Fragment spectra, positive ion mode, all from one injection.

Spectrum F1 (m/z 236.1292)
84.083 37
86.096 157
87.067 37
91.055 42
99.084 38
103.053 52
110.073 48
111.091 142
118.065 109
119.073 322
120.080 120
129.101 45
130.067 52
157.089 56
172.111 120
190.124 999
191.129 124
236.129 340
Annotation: Likely formula C13H17NO3 ([M+H]+, ion C13H18NO3+). A better scan would help confirm this. Estimated probability 0.73. RT 2.6 min.
Peaks:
- 236.129 C13H18NO3+ precursor
- 190.124 C12H16NO+ (CH2O2 lost)
- 119.073 C8H9N+•
- 118.065 C8H8N+
- 86.096 C5H12N+

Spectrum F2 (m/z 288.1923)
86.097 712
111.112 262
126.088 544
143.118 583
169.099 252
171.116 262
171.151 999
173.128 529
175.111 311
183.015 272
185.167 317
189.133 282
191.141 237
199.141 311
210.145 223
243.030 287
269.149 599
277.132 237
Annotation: Ion formula probably C13H26N3O4+. A better scan would help confirm this. Some main peaks are unassigned, so the spectrum may be mixed. RT 1.7 min.

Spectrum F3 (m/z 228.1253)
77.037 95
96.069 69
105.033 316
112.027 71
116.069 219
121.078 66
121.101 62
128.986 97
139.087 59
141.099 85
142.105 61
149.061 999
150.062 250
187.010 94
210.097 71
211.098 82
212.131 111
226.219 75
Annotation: By mass alone: 121.101 C9H13+. Formula: undetermined. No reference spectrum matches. RT 1.6 min.

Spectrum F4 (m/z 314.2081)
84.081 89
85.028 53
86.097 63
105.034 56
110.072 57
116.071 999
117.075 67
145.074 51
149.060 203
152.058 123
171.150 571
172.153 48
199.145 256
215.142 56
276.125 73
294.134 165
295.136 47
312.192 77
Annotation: [M+H]+ of C15H27N3O4; a weak lead is Val-Val-Pro, CC(C)C(N)C(=O)NC(C(=O)N1CCCC1C(=O)O)C(C)C or something close to it. Estimated probability 0.51. RT 2.6 min.
Candidates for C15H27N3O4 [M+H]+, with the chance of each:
- Val-Val-Pro, CC(C)C(N)C(=O)NC(C(=O)N1CCCC1C(=O)O)C(C)C: 0.32
- none of these: 0.68
Peaks:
- 199.145 C10H19N2O2+
- 171.150 C9H19N2O+
- 152.058 C7H8N2O2+•
- 149.060 C9H9O2+
- 116.071 C5H10NO2+
- 110.072 C5H8N3+
- 105.034 C7H5O+
- 86.097 C5H12N+
- 85.028 C4H5O2+
- 84.081 C5H10N+

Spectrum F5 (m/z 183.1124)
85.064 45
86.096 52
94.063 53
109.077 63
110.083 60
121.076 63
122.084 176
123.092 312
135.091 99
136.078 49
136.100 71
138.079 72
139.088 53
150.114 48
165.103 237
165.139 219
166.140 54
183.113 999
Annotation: Likely formula C9H14N2O2 ([M+H]+, ion C9H15N2O2+). A better scan would help confirm this. Estimated probability 0.78. RT 2.6 min.
Candidates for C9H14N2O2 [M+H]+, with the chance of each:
- Cc1nc(C)c(C(O)CO)nc1C (in silico): 0.12
- 2-[5-(2-hydroxyethyl)-6-methylpyrazin-2-yl]ethanol, Cc1nc(CCO)cnc1CCO: 0.07
- none of these: 0.81
Peaks:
- 183.113 C9H15N2O2+ precursor
- 165.103 C9H13N2O+ (H2O lost)
- 139.088 C7H11N2O+ (C2H4O lost)
- 138.079 C7H10N2O+•
- 136.100 C8H12N2+•
- 135.091 C8H11N2+ (CH4O2 lost)
- 123.092 C7H11N2+ (C2H4O2 lost)
- 122.084 C7H10N2+•
- 121.076 C7H9N2+ (C2H6O2 lost)
- 86.096 C5H12N+ (C4H3NO2 lost)
- 85.064 C5H9O+ (C4H6N2O lost)

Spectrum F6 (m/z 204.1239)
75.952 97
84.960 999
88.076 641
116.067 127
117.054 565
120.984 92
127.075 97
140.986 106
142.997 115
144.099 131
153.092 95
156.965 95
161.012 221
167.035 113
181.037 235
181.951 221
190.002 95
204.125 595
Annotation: By mass alone: 117.054 C5H9O3+, 88.076 C4H10NO+. Formula: undetermined. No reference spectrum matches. RT 2.1 min.

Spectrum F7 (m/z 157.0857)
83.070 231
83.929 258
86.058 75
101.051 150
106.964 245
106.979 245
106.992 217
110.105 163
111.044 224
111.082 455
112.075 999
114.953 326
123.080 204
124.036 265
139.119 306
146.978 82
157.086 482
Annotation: Neutral losses: C2H6O to 111.044. By mass alone: 123.080 C8H11O+, 111.044 C6H7O2+. Formula: undetermined. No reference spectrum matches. RT 2.2 min.

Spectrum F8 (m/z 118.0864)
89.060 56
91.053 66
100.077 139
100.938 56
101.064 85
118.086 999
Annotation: Composition C5H12NO2+; not identified further. RT 2.2 min.

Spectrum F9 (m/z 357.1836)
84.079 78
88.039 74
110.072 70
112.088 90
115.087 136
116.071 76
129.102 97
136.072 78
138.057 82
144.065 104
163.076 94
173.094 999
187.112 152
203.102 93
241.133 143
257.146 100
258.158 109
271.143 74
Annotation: By mass alone: 144.065 C6H10NO3+, 116.071 C5H10NO2+, 115.087 C5H11N2O+, 88.039 C3H6NO2+. Formula: undetermined. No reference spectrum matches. RT 2.5 min.

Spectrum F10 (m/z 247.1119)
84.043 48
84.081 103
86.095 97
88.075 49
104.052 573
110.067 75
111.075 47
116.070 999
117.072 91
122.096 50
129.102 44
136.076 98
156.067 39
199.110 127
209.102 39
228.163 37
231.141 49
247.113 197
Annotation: Likely formula C10H18N2O3S ([M+H]+, ion C10H19N2O3S+). Likely class: Carboxylic acids and derivatives. Estimated probability 0.78. RT 2.5 min.
Candidates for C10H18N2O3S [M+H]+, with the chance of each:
- Methionylproline, CSCCC(N)C(=O)N1CCCC1C(=O)O: 0.36
- none of these: 0.64
Peaks:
- 247.113 C10H19N2O3S+ precursor
- 136.076 C8H10NO+
- 129.102 C6H13N2O+
- 122.096 C8H12N+
- 116.070 C5H10NO2+
- 104.052 C4H10NS+
- 88.075 C4H10NO+
- 84.081 C5H10N+

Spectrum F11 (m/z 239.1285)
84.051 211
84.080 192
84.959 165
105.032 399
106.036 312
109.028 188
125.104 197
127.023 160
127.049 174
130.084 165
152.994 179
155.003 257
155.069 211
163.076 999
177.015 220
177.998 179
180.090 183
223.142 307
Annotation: By mass alone: 84.080 C5H10N+. Often a marker: 84.080 (lysine or pipecolate immonium); isomers are possible. Formula: undetermined. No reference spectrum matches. RT 1.7 min.

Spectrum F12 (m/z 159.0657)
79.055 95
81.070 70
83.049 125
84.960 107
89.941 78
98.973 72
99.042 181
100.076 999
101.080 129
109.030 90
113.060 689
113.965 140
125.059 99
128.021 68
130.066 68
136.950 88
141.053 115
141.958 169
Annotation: Composition C7H11O4+; not identified further. Some main peaks are unassigned, so the spectrum may be mixed. RT 1.6 min.

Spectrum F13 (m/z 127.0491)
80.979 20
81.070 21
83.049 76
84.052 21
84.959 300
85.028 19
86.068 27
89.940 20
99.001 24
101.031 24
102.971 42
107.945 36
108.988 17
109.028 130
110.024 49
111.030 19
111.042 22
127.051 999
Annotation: By mass alone: 110.024 C5H4NO2+, 85.028 C4H5O2+. Formula: undetermined. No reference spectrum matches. RT 1.6 min.

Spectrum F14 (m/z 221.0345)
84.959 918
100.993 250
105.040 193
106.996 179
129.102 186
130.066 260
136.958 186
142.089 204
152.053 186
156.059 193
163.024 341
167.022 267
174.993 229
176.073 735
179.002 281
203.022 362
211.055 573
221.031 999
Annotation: Formula: undetermined. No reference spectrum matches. RT 1.6 min.

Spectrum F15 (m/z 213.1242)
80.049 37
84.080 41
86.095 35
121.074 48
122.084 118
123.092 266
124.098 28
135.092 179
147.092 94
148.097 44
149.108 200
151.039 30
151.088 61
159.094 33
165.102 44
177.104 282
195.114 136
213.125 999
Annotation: Likely formula C10H16N2O3 ([M+H]+, ion C10H17N2O3+). Likely class: Diazines. A better scan would help confirm this. Estimated probability 0.92. RT 2.5 min.
Candidates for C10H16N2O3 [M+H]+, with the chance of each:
- Cc1cnc(C)c(CC(O)C(O)CO)n1 (in silico): 0.07
- 4-(5,6-dimethylpyrazin-2-yl)butane-1,2,3-triol, Cc1ncc(CC(O)C(O)CO)nc1C: 0.06
- Cc1cnc(CC(O)C(O)CO)c(C)n1 (in silico): 0.04
- none of these: 0.83
Peaks:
- 213.125 C10H17N2O3+ precursor
- 165.102 C9H13N2O+ (CH4O2 lost)
- 149.108 C9H13N2+ (CH2O2 + H2O lost)
- 147.092 C9H11N2+ (CH6O3 lost)
- 135.092 C8H11N2+ (C2H6O3 lost)
- 123.092 C7H11N2+ (C3H6O3 lost)
- 122.084 C7H10N2+•
- 84.080 C5H10N+
- 80.049 C5H6N+

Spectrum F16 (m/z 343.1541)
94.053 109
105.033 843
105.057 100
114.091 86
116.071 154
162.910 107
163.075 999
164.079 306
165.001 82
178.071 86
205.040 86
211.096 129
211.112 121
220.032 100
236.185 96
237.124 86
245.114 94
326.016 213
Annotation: [M+H]+ of C20H22O5; a weak lead is Di(propylene glycol) dibenzoate, CC(COCC(C)OC(=O)c1ccccc1)OC(=O)c1ccccc1 or something close to it. Estimated probability 0.64. RT 2.3 min.
Candidates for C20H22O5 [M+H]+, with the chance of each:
- Di(propylene glycol) dibenzoate, CC(COCC(C)OC(=O)c1ccccc1)OC(=O)c1ccccc1: 0.44
- 2-(2-benzoyloxypropoxy)propyl benzoate, CC(COC(=O)c1ccccc1)OCC(C)OC(=O)c1ccccc1: 0.11
- 3-(3-benzoyloxypropoxy)propyl benzoate, O=C(OCCCOCCCOC(=O)c1ccccc1)c1ccccc1: 0.06
- none of these: 0.39
Peaks:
- 211.112 C15H15O+
- 211.096 C11H15O4+
- 163.075 C10H11O2+
- 105.033 C7H5O+

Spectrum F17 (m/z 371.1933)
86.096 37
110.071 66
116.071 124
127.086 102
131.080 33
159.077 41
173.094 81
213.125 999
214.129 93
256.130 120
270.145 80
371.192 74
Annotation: Composition C16H27N4O6+; not identified further. RT 2.5 min.

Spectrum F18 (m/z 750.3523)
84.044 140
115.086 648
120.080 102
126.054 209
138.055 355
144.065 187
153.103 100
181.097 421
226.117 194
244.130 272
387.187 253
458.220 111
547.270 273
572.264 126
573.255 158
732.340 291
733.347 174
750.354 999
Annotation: Neutral losses: H2O to 732.340, C8H13NO5 to 547.270. By mass alone: 153.103 C8H13N2O+, 138.055 C7H8NO2+, 120.080 C8H10N+, 84.044 C4H6NO+. Often a marker: 120.080 (phenylalanine immonium), 84.044 (glutamate or glutamine fragment); isomers are possible. Ranked ion formulas (unconfirmed): C42H48N5O8+ (score 0.14, explains 100%). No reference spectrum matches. RT 2.5 min.

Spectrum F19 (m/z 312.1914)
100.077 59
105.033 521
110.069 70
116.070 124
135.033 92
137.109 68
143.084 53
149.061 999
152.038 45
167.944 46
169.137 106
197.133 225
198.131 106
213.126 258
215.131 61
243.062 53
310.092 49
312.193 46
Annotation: Likely Val-pro-pro, CC(C)C(N)C(=O)N1CCCC1C(=O)N1CCCC1C(=O)O or a close isomer (C15H25N3O4, [M+H]+). A better scan would help confirm this. Estimated probability 0.71. RT 2.2 min.
Candidates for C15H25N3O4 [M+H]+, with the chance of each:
- Val-pro-pro, CC(C)C(N)C(=O)N1CCCC1C(=O)N1CCCC1C(=O)O: 0.71
- none of these: 0.29
Peaks:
- 312.193 C15H26N3O4+ precursor
- 213.126 C13H15N3+•
- 149.061 C9H9O2+
- 116.070 C5H10NO2+
- 105.033 C7H5O+
- 100.077 C5H10NO+

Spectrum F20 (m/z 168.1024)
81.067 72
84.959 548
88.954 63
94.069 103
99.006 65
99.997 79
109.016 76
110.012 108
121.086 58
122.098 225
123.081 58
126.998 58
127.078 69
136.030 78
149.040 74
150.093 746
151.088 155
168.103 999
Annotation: Composition C9H14NO2+; not identified further. RT 1.8 min.

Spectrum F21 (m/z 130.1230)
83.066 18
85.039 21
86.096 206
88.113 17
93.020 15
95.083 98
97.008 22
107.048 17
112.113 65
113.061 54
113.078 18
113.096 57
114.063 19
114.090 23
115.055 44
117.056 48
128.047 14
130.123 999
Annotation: Likely formula C7H15NO ([M+H]+, ion C7H16NO+). Estimated probability 0.86. RT 2.5 min.
Candidates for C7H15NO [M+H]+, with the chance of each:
- OCCN1CCCCC1: 0.22
- 3,4,5-trimethyloxolan-2-amine, CC1OC(N)C(C)C1C: 0.04
- none of these: 0.74
Peaks:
- 130.123 C7H16NO+ precursor
- 113.096 C7H13O+ (NH3 lost)
- 112.113 C7H14N+ (H2O lost)
- 88.113 C5H14N+ (C2H2O lost)
- 86.096 C5H12N+ (C2H4O lost)

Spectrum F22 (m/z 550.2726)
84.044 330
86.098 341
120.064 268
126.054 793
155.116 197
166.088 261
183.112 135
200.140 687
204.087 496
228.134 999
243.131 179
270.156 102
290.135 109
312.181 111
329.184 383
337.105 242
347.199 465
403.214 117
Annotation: Ion formula probably C22H40N5O11+. Estimated probability 0.53. RT 2.4 min.
Peaks:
- 329.184 C16H27NO6+•
- 312.181 C16H26NO5+
- 290.135 C11H20N3O6+
- 243.131 C6H19N4O6+
- 228.134 C10H18N3O3+
- 204.087 C8H14NO5+
- 200.140 C9H18N3O2+
- 126.054 C4H6N4O+•
- 84.044 C4H6NO+

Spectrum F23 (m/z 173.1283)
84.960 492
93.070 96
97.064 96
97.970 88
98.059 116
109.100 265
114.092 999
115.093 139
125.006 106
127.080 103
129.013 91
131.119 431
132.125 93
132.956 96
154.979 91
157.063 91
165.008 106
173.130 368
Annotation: Tentatively N-(4-acetamidobutyl)acetamide, CC(=O)NCCCCNC(C)=O (C8H16N2O2, [M+H]+). A better scan would help confirm this. Estimated probability 0.55. RT 1.8 min.
Candidates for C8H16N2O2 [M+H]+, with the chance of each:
- N-(4-acetamidobutyl)acetamide, CC(=O)NCCCCNC(C)=O: 0.55
- none of these: 0.45
Peaks:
- 173.130 C8H17N2O2+ precursor
- 131.119 C6H15N2O+ (C2H2O lost)
- 114.092 C6H12NO+ (C2H5NO lost)
- 97.064 C6H9O+ (C2H8N2O lost)
- 93.070 C7H9+ (CH8N2O2 lost)

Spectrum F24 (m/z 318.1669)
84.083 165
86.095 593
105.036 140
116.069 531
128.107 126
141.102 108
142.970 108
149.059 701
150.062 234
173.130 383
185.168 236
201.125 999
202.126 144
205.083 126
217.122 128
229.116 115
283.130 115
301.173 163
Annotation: Neutral losses: H2O + NH3 to 283.130. By mass alone: 141.102 C7H13N2O+. Formula: undetermined. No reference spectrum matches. RT 2.4 min.

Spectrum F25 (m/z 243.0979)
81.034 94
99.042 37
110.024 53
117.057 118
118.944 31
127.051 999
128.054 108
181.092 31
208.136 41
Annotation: Likely formula C10H14N2O5 ([M+H]+, ion C10H15N2O5+). A better scan would help confirm this. Estimated probability 0.84. RT 1.9 min.
Candidates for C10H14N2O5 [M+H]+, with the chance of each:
- Thymidine, Cc1cn(C2CC(O)C(CO)O2)c(=O)[nH]c1=O: 0.23
- Cc1cn(CC2COC(CO)O2)c(=O)[nH]c1=O: 0.05
- Cc1cn(CC2OCC(CO)O2)c(=O)[nH]c1=O: 0.03
- Cc1cn(C2COC(CO)C2O)c(=O)[nH]c1=O: 0.03
- none of these: 0.66
Peaks:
- 127.051 C5H7N2O2+
- 117.057 C8H7N+•
- 110.024 C5H4NO2+
- 81.034 C5H5O+

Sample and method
Species: Homo sapiens
Mass spectrometer: maXis
Cesarean delivery: No
Material: stool
Extract: 90% ethanol
Clinical group: rotavirus vaccine non-responder
Treatment: antibiotic use: <6 months
Title: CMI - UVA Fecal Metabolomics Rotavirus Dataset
